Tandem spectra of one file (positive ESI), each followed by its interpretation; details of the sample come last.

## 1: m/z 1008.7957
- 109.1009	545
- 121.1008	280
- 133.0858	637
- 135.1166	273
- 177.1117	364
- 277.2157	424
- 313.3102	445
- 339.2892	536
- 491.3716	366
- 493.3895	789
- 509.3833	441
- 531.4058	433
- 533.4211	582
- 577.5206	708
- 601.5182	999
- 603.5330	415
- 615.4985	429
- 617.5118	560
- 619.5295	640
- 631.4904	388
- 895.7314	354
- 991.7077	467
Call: By mass alone: 135.1166 C10H15+, 133.0858 C6H13O3+, 121.1008 C9H13+, 109.1009 C8H13+. Possible markers: 133.0858 (polyethylene glycol unit). The spectrum may be mixed. tR 8.5 min. CE 35.

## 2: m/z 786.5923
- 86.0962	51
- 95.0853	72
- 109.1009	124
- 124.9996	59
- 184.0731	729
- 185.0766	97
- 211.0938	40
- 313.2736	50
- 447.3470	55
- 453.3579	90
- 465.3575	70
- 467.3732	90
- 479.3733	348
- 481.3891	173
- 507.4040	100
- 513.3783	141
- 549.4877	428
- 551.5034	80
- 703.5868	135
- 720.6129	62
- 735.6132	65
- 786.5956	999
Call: By mass alone: 109.1009 C8H13+, 95.0853 C7H11+, 86.0962 C5H12N+. The spectrum may be mixed. tR 8.5 min. CE 35.

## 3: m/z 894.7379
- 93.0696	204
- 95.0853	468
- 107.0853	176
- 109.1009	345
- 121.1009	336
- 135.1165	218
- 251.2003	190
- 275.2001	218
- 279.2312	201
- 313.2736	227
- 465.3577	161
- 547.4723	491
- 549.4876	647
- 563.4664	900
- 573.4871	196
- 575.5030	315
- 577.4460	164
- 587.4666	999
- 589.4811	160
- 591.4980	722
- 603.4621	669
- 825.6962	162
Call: By mass alone: 135.1165 C10H15+, 121.1009 C9H13+, 109.1009 C8H13+, 107.0853 C8H11+, 95.0853 C7H11+, 93.0696 C7H9+. tR 8.5 min. CE 35.

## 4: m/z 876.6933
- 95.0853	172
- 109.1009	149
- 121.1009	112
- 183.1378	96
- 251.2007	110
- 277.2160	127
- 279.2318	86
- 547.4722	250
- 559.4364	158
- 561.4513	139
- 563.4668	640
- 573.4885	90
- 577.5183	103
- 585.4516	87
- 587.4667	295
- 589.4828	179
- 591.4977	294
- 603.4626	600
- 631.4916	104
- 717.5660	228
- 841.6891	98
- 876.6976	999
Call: By mass alone: 121.1009 C9H13+, 109.1009 C8H13+, 95.0853 C7H11+. tR 8.5 min. CE 35.

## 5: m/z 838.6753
- 93.0695	95 [C7H9+]
- 95.0851	157 [C7H11+]
- 109.1007	190 [C8H13+]
- 121.1007	155 [C9H13+]
- 135.1163	173 [C10H15+]
- 163.1112	199 [C11H15O+]
- 181.1219	147 [C11H17O2+]
- 191.1063	132 [C12H15O2+]
- 227.1271	175 [C12H19O4+]
- 245.1378	104 [C12H21O5+]
- 265.1429	271 [C15H21O4+]
- 283.1534	305 [C15H23O5+]
- 339.2891	168 [C21H39O3+]
- 521.3831	457 [C31H53O6+]
- 529.3889	182
- 539.3935	999 [C31H55O7+]
- 547.3986	502
- 565.4075	633 [C33H57O7+]
- 577.5182	745 [C37H69O4+]
- 579.5250	117
- 603.5338	302 [C39H71O4+]
- 785.6284	286 [C49H85O7+ loss of 2 H2O + NH3]
Call: Best ion formula, uncertain: C49H92NO9+. tR 8.5 min. CE 35.

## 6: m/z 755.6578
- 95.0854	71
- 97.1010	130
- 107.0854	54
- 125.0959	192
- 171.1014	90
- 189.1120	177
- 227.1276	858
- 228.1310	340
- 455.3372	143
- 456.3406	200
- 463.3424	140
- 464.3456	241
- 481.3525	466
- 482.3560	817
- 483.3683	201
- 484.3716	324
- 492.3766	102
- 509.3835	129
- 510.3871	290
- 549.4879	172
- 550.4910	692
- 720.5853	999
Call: By mass alone: 171.1014 C9H15O3+, 125.0959 C8H13O+, 107.0854 C8H11+, 97.1010 C7H13+, 95.0854 C7H11+. The spectrum may be mixed. tR 8.5 min. CE 35.

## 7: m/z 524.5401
- 70.0457	25
- 71.0852	56 [C5H11+]
- 73.0281	44 [C3H5O2+]
- 85.1010	72 [C6H13+]
- 87.0439	44 [C4H7O2+]
- 89.0594	209
- 97.1008	33
- 101.8785	27
- 111.1168	26
- 133.0857	180
- 177.1119	77
- 213.7802	25
- 235.8134	29
- 256.2632	255 [C16H34NO+]
- 263.0218	26
- 268.2996	999 [C18H38N+]
- 283.1749	81
- 286.3101	116 [C18H40NO+]
- 453.3510	29
- 506.5294	396 [C34H68NO+ loss of H2O]
- 507.4258	45
- 524.5397	292 [precursor]
Call: Ion C34H70NO2+, likely [M+H]+ of C34H69NO2; structure open. This scan alone may not settle the call. Estimated probability 0.92. The spectrum may be mixed. tR 8.5 min. CE 35.
Candidates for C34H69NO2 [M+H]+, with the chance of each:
  N-[(2S,3R)-3-hydroxyoctadecan-2-yl]hexadecanamide, CCCCCCCCCCCCCCCC(=O)NC(C)C(O)CCCCCCCCCCCCCCC 0.30
  none of these 0.70

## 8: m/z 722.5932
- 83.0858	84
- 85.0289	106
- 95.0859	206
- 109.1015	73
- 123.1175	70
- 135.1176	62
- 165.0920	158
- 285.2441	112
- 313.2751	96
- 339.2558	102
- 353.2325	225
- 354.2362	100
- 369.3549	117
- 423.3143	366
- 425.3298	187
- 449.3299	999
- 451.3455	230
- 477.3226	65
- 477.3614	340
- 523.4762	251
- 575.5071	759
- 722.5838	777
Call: By mass alone: 109.1015 C8H13+, 95.0859 C7H11+, 83.0858 C6H11+. tR 8.5 min. CE 35.

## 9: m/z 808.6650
- 97.1010	69 [C7H13+]
- 107.0853	132 [C8H11+]
- 109.1010	67 [C8H13+]
- 121.1009	61 [C9H13+]
- 125.0958	83 [C8H13O+]
- 135.0803	68 [C9H11O+]
- 142.1224	73 [C8H16NO+]
- 170.1173	999 [C9H16NO2+]
- 339.2895	131 [C21H39O3+]
- 340.2913	79
- 482.3841	759 [C28H52NO5+]
- 508.3996	828 [C30H54NO5+]
- 509.3807	67 [C30H53O6+]
- 510.3502	63
- 510.3877	86
- 512.4024	63
- 536.4012	183
- 576.5054	144
- 577.5183	483 [C37H69O4+]
- 604.5371	207
- 764.6417	65
- 774.6298	130
Call: Best ion formula, uncertain: C48H90NO8+. Estimated probability 0.55. tR 8.5 min. CE 35.

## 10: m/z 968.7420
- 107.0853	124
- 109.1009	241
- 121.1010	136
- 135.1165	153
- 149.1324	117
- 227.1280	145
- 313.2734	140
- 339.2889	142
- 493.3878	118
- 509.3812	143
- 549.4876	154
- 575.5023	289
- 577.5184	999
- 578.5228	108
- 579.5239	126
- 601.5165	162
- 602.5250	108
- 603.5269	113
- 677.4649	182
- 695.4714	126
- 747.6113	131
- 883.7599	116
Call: By mass alone: 149.1324 C11H17+, 135.1165 C10H15+, 121.1010 C9H13+, 109.1009 C8H13+, 107.0853 C8H11+. The spectrum may be mixed. tR 8.5 min. CE 35.

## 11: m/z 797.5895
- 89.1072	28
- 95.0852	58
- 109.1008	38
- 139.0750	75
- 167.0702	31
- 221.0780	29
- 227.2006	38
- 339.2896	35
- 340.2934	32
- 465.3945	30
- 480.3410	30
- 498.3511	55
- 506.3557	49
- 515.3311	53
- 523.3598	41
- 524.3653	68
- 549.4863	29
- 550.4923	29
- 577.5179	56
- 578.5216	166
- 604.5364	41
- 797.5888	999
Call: By mass alone: 167.0702 C9H11O3+, 109.1008 C8H13+, 95.0852 C7H11+, 89.1072 C4H13N2+. The spectrum may be mixed. tR 8.5 min. CE 35.

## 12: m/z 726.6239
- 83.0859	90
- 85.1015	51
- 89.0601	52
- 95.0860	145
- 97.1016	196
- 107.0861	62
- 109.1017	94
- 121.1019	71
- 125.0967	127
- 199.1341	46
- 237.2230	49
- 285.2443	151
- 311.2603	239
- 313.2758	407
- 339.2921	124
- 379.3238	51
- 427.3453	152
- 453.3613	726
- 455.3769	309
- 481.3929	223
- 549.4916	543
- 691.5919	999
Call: Best ion formula, uncertain: C43H84NO7+. tR 8.5 min. CE 35.

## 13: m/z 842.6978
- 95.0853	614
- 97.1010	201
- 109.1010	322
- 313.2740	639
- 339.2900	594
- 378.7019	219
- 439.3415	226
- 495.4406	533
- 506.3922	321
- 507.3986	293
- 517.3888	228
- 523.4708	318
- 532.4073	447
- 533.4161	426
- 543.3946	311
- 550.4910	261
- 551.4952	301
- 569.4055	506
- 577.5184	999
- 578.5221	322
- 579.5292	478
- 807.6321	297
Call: By mass alone: 109.1010 C8H13+, 97.1010 C7H13+, 95.0853 C7H11+. tR 8.6 min. CE 35.

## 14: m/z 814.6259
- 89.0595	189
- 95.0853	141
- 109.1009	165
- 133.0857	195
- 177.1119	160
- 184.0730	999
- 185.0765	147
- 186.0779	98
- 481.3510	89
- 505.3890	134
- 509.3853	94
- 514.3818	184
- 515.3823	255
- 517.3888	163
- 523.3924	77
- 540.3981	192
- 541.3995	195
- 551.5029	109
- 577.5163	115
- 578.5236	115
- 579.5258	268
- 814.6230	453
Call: By mass alone: 133.0857 C6H13O3+, 109.1009 C8H13+, 95.0853 C7H11+, 89.0595 C4H9O2+. Possible markers: 133.0857 (polyethylene glycol unit), 89.0595 (polyethylene glycol unit). tR 8.5 min. CE 35.

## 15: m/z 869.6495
- 95.0851	166 [C7H11+]
- 109.1008	117 [C8H13+]
- 121.1006	93 [C9H13+]
- 123.1163	68 [C9H15+]
- 133.1008	58 [C10H13+]
- 135.1164	74 [C10H15+]
- 161.1321	55 [C12H17+]
- 267.1195	86 [C12H20NaO5+]
- 277.2156	140 [C18H29O2+]
- 522.4581	70
- 523.4705	80
- 524.4739	74
- 570.4066	65
- 573.4880	140 [C37H65O4+]
- 575.5018	92
- 587.3914	86
- 587.4656	152
- 589.4812	528
- 613.4807	342
- 800.6835	75
- 851.7052	90
- 869.6437	999 [precursor]
Call: Ion C51H90NaO9+, likely [M+Na]+ of C51H90O9; structure open. Likely class: Glycerolipids. Estimated probability 0.83. tR 8.5 min. CE 35.

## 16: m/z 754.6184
- 95.0853	80 [C7H11+]
- 97.1010	150 [C7H13+]
- 107.0853	48 [C8H11+]
- 109.1010	55 [C8H13+]
- 121.1010	39
- 123.1166	30
- 125.0959	213 [C8H13O+]
- 135.1166	42 [C10H15+]
- 153.0909	40 [C9H13O2+]
- 171.1013	57 [C9H15O3+]
- 189.1120	205 [C9H17O4+]
- 227.1275	926 [C12H19O4+]
- 237.2213	46 [C16H29O+]
- 407.3152	32
- 455.3365	175 [C26H47O6+]
- 463.3418	318
- 481.3521	999 [C28H49O6+]
- 483.3679	422 [C28H51O6+]
- 491.3733	77
- 509.3831	211 [C30H53O6+]
- 549.4870	625 [C35H65O4+]
- 719.5811	683 [C44H79O7+ loss of H2O + NH3]
Call: Best ion formula, uncertain: C44H84NO8+. tR 8.5 min. CE 35.

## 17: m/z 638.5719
- 83.0854	62 [C6H11+]
- 85.1010	123 [C6H13+]
- 87.0438	156 [C4H7O2+]
- 89.0595	999
- 90.0628	111
- 97.1011	81 [C7H13+]
- 111.1165	65 [C8H15+]
- 117.0908	117 [C6H13O2+]
- 131.0700	60 [C6H11O3+]
- 133.0857	657
- 134.0891	102
- 175.0963	52 [C8H15O4+]
- 176.0992	46
- 177.1119	308
- 199.1249	69
- 222.1413	52
- 299.0612	198
- 311.2935	47 [C20H39O2+]
- 339.2889	71 [C21H39O3+]
- 344.9750	61
- 367.2826	56 [C22H39O4+]
- 603.5270	272
Call: Ion C39H76NO5+, likely [M+NH4]+ of C39H72O5; structure open. Estimated probability 0.83. The spectrum may be mixed. tR 8.5 min. CE 35.

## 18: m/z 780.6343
- 93.0697	49 [C7H9+]
- 95.0854	108 [C7H11+]
- 97.1010	215 [C7H13+]
- 107.0853	80 [C8H11+]
- 109.1010	95 [C8H13+]
- 121.1010	92 [C9H13+]
- 125.0959	259 [C8H13O+]
- 135.1166	90 [C10H15+]
- 171.1014	86 [C9H15O3+]
- 189.1119	281 [C9H17O4+]
- 227.1276	999 [C12H19O4+]
- 237.2210	60 [C16H29O+]
- 265.2522	53 [C18H33O+]
- 463.3424	135 [C28H47O5+]
- 481.3525	940 [C28H49O6+]
- 483.3674	91 [C28H51O6+]
- 491.3737	119 [C30H51O5+]
- 507.3680	139 [C30H51O6+]
- 509.3835	600 [C30H53O6+]
- 575.5031	601 [C37H67O4+]
- 577.5179	72 [C37H69O4+]
- 745.5970	647 [C46H81O7+ loss of H2O + NH3]
Call: Best ion formula, uncertain: C46H86NO8+. tR 8.6 min. CE 35.

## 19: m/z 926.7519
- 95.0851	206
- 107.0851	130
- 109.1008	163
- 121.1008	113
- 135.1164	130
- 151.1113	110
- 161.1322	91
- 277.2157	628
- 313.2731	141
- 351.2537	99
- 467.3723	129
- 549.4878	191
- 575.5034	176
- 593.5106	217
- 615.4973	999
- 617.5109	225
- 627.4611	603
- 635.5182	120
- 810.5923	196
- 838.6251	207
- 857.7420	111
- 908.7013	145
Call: By mass alone: 161.1322 C12H17+, 151.1113 C10H15O+, 135.1164 C10H15+, 121.1008 C9H13+, 109.1008 C8H13+, 107.0851 C8H11+, 95.0851 C7H11+. The spectrum may be mixed. tR 8.5 min. CE 35.

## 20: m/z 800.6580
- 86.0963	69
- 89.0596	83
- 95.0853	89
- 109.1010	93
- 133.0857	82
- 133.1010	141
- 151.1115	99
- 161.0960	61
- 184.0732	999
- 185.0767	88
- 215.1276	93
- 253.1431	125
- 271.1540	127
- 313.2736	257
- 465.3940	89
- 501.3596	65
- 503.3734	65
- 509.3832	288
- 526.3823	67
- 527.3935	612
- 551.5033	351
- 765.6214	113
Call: By mass alone: 151.1115 C10H15O+, 133.1010 C10H13+, 133.0857 C6H13O3+, 109.1010 C8H13+, 95.0853 C7H11+, 89.0596 C4H9O2+, 86.0963 C5H12N+. The spectrum may be mixed. tR 8.5 min. CE 35.

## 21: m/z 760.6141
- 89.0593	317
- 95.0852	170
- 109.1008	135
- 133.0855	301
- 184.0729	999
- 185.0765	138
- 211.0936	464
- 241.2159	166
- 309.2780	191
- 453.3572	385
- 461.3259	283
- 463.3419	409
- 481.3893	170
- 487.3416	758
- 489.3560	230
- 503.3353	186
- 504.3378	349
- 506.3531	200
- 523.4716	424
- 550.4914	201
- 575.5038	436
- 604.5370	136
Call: By mass alone: 133.0855 C6H13O3+, 109.1008 C8H13+, 95.0852 C7H11+, 89.0593 C4H9O2+. Possible markers: 133.0855 (polyethylene glycol unit), 89.0593 (polyethylene glycol unit). The spectrum may be mixed. tR 8.5 min. CE 35.

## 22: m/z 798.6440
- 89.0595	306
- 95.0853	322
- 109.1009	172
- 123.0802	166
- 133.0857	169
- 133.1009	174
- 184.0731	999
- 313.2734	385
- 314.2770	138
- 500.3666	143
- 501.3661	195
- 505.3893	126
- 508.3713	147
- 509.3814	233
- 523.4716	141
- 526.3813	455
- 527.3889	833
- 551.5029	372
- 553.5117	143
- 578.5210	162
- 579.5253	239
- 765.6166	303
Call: By mass alone: 133.1009 C10H13+, 133.0857 C6H13O3+, 123.0802 C8H11O+, 109.1009 C8H13+, 95.0853 C7H11+, 89.0595 C4H9O2+. Possible markers: 133.0857 (polyethylene glycol unit), 89.0595 (polyethylene glycol unit). tR 8.5 min. CE 35.

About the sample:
Source: Homo sapiens
Acquired on: Obitrap ID-X Tribrid
Time: 2-10 days (fresh, pre-placement)
Clinical group: deceased body donor
Material: tibial bone
Method: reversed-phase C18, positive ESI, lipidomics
Decomposition stage: Fresh
Dataset: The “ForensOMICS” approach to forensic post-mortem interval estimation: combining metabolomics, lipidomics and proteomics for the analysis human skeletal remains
